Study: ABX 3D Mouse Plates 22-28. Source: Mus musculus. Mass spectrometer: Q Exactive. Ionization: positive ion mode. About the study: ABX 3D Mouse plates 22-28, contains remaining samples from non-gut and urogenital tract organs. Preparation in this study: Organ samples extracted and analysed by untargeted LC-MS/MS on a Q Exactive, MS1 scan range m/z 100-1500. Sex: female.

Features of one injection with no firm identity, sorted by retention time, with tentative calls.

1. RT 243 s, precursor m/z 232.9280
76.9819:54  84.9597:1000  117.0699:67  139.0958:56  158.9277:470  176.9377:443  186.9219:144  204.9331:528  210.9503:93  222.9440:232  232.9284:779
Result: Likely inorganic or metal-containing ion.

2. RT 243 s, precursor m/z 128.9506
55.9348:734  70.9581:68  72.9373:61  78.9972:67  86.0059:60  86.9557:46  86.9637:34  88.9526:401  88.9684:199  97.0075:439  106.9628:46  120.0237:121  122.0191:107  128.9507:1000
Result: Likely inorganic or metal-containing ion.

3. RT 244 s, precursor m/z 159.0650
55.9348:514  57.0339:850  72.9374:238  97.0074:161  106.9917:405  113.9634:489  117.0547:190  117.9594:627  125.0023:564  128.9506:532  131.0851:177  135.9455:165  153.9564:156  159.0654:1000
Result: Mass differences fit C2H2O to 117.0547. Assigned ions: 117.0547 C5H9O3+, 57.0339 C3H5O+. Ion formula probably C7H11O4+.

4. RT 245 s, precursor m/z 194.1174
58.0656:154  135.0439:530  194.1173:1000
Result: Mass differences fit C3H9N to 135.0439. Fragment formulas: 135.0439 C8H7O2+, 58.0656 C3H8N+. Tentatively (4-carboxyphenyl)methyl-trimethylazanium, C[N+](C)(C)Cc1ccc(C(=O)O)cc1 (C11H16NO2, [M]+).
Possible structures for C11H16NO2 [M]+ (probability): (4-carboxyphenyl)methyl-trimethylazanium, C[N+](C)(C)Cc1ccc(C(=O)O)cc1 58%; (3-carboxyphenyl)methyl-trimethylazanium, C[N+](C)(C)Cc1cccc(C(=O)O)c1 6%; other 36%

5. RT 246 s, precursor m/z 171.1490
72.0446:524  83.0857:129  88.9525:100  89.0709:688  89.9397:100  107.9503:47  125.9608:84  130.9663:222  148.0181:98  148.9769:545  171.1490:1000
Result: Main product ions: 89.0709 C3H9N2O+, 72.0446 C3H6NO+. Tentatively 3-Cyclohexyl-1,1-dimethylurea, CN(C)C(=O)NC1CCCCC1 (C9H18N2O, [M+H]+).
Possible structures for C9H18N2O [M+H]+ (probability): 3-Cyclohexyl-1,1-dimethylurea, CN(C)C(=O)NC1CCCCC1 60%; other 40%

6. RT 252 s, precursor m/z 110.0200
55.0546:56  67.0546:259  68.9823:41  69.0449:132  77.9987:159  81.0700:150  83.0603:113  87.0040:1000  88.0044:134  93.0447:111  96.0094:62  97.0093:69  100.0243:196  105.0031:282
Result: Likely magnesium adduct ion: MgC2H4N3O+.

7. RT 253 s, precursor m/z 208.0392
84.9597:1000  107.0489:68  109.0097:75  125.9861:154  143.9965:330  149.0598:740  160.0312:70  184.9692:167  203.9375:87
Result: Likely inorganic or metal-containing ion.

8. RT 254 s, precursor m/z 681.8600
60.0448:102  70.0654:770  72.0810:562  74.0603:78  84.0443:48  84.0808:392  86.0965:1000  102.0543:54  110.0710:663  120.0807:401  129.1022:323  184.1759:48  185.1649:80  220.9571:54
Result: Low-mass fragments fit 129.1022 C6H13N2O+, 120.0807 C8H10N+, 110.0710 C5H8N3+, 86.0965 C5H12N+, 84.0808 C5H10N+, 72.0810 C4H10N+, 70.0654 C4H8N+, 60.0448 C2H6NO+.

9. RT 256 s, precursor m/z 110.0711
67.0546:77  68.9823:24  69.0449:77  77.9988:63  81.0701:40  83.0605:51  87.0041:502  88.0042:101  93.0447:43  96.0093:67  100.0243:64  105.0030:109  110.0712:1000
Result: Mass differences fit HCN to 83.0605. Assigned ions: 93.0447 C5H5N2+, 83.0605 C4H7N2+, 69.0449 C3H5N2+. Ion C5H8N3+, likely [M+H]+ of C5H7N3; structure open.

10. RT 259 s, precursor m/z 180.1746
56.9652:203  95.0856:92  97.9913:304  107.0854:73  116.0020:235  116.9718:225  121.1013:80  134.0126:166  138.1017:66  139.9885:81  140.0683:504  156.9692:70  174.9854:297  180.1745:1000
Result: Mass differences fit C3H9N to 121.1013. Main product ions: 121.1013 C9H13+, 107.0854 C8H11+, 95.0856 C7H11+. Ion formula probably C12H22N+. Possibly formed in the source. Some main peaks are unassigned, so the spectrum may be mixed.

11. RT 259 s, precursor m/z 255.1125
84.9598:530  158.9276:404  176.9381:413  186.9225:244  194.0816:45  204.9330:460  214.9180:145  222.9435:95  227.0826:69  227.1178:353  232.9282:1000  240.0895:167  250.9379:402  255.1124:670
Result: Mass differences fit CO to 227.1178. Ion formula C15H15N2O2+; adduct and structure open. This scan alone may not settle the call. Some main peaks are unassigned, so the spectrum may be mixed.

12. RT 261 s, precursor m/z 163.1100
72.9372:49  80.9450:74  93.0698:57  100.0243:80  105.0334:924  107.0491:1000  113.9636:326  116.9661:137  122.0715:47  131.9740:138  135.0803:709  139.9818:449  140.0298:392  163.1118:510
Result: Fragment formulas: 135.0803 C9H11O+, 107.0491 C7H7O+, 105.0334 C7H5O+, 93.0698 C7H9+. Ion C11H15O+, likely [M+H]+ of C11H14O; structure open.

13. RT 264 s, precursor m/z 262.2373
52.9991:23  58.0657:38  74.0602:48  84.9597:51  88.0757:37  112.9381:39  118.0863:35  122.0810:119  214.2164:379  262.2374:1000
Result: Main product ions: 214.2164 C13H28NO+, 122.0810 C4H12NO3+, 74.0602 C3H8NO+, 58.0657 C3H8N+. Tentatively N,N-bis(2-hydroxyethyl)decan-1-amine oxide, CCCCCCCCCC[N+]([O-])(CCO)CCO or a related isomer (C14H31NO3, [M+H]+).
Possible structures for C14H31NO3 [M+H]+ (probability): N,N-bis(2-hydroxyethyl)decan-1-amine oxide, CCCCCCCCCC[N+]([O-])(CCO)CCO 62%; other 38%

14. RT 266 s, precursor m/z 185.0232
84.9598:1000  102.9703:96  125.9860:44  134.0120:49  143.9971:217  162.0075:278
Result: Likely calcium adduct ion: CaC5H9N2O3+.

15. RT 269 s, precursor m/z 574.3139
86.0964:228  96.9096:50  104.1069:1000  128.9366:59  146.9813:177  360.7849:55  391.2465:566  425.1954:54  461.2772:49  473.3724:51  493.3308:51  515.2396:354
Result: Mass differences fit C3H9N to 515.2396. Fragment formulas: 515.2396 C23H41NaO9P+, 146.9813 C2H5NaO4P+, 104.1069 C5H14NO+, 86.0964 C5H12N+. Tentatively the lipid LPC 18:2;O2 (C26H50NO9P, [M+Na]+).

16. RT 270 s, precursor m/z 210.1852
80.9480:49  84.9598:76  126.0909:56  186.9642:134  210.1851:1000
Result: Ion formula C13H24NO+; adduct and structure open. This scan alone may not settle the call.

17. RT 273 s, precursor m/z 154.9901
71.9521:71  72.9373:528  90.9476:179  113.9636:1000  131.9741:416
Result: Likely inorganic or metal-containing ion.

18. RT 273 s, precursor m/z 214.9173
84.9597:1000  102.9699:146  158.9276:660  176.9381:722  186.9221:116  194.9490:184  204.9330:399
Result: Likely inorganic or metal-containing ion.

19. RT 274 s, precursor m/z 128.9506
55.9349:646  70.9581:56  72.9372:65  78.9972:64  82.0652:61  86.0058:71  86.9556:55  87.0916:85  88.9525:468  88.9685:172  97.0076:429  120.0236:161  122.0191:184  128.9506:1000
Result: Likely inorganic or metal-containing ion.

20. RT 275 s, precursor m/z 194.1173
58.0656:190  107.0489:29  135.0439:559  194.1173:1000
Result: Mass differences fit C3H9N to 135.0439. Fragments: 135.0439 C8H7O2+, 107.0489 C7H7O+, 58.0656 C3H8N+. Tentatively (4-carboxyphenyl)methyl-trimethylazanium, C[N+](C)(C)Cc1ccc(C(=O)O)cc1 (C11H16NO2, [M]+).
Possible structures for C11H16NO2 [M]+ (probability): (4-carboxyphenyl)methyl-trimethylazanium, C[N+](C)(C)Cc1ccc(C(=O)O)cc1 58%; (3-carboxyphenyl)methyl-trimethylazanium, C[N+](C)(C)Cc1cccc(C(=O)O)c1 6%; other 36%

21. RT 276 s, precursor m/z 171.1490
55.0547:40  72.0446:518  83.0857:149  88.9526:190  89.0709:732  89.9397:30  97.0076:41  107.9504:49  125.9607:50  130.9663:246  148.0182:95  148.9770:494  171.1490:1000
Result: Peaks explained: 89.0709 C3H9N2O+, 83.0857 C6H11+, 72.0446 C3H6NO+, 55.0547 C4H7+. Tentatively 3-Cyclohexyl-1,1-dimethylurea, CN(C)C(=O)NC1CCCCC1 (C9H18N2O, [M+H]+).
Possible structures for C9H18N2O [M+H]+ (probability): 3-Cyclohexyl-1,1-dimethylurea, CN(C)C(=O)NC1CCCCC1 59%; other 41%

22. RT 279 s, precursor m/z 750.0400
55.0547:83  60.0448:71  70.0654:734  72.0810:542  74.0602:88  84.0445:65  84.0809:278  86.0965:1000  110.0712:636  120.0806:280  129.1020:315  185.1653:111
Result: Low-mass fragments fit 129.1020 C6H13N2O+, 120.0806 C8H10N+, 110.0712 C5H8N3+, 86.0965 C5H12N+, 84.0809 C5H10N+, 74.0602 C3H8NO+, 72.0810 C4H10N+, 70.0654 C4H8N+.

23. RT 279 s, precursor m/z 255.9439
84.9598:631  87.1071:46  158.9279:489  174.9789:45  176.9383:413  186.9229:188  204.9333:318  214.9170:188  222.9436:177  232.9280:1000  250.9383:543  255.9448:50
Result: Likely inorganic or metal-containing ion.

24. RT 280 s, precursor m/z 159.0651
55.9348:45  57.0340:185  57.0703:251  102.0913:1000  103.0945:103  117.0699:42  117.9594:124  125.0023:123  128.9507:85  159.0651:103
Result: Ion formula probably C7H11O4+. This scan alone may not settle the call.

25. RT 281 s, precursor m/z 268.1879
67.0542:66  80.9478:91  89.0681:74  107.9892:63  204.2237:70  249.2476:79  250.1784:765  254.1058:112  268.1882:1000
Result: Mass differences fit H2O to 250.1784. Low-mass fragments fit 67.0542 C5H7+.

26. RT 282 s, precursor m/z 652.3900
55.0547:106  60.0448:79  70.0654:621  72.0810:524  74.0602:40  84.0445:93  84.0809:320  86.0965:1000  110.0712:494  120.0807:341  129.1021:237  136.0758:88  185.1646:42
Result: Low-mass fragments fit 129.1021 C6H13N2O+, 120.0807 C8H10N+, 110.0712 C5H8N3+, 86.0965 C5H12N+, 84.0809 C5H10N+, 72.0810 C4H10N+, 70.0654 C4H8N+, 55.0547 C4H7+. Ranked ion formulas (unconfirmed): C32H54N5O9+ (score 0.12, explains 97%).

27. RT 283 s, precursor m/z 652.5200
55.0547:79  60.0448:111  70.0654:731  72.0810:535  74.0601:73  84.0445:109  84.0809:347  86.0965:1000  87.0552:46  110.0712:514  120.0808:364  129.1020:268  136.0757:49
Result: Low-mass fragments fit 129.1020 C6H13N2O+, 120.0808 C8H10N+, 110.0712 C5H8N3+, 86.0965 C5H12N+, 84.0809 C5H10N+, 72.0810 C4H10N+, 70.0654 C4H8N+, 60.0448 C2H6NO+.

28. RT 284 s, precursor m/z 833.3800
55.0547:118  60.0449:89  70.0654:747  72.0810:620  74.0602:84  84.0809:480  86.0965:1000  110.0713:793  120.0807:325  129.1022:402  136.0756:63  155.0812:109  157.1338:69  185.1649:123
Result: Low-mass fragments fit 129.1022 C6H13N2O+, 120.0807 C8H10N+, 110.0713 C5H8N3+, 86.0965 C5H12N+, 84.0809 C5H10N+, 72.0810 C4H10N+, 70.0654 C4H8N+, 55.0547 C4H7+.

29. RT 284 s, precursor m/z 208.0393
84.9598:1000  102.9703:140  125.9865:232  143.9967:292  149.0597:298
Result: Likely inorganic or metal-containing ion.
